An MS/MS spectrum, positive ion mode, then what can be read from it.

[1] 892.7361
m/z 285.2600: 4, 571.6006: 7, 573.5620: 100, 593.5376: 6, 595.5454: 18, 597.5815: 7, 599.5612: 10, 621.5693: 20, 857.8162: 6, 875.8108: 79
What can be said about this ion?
Best ion formula, uncertain: C57H98NO6+. Eluted at 26.2 min.

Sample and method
Sample origin: Homo sapiens
MS platform: LTQ Velos ETD
Material: blood plasma
Method: LC-MS/MS lipidomics positive mode
Clinical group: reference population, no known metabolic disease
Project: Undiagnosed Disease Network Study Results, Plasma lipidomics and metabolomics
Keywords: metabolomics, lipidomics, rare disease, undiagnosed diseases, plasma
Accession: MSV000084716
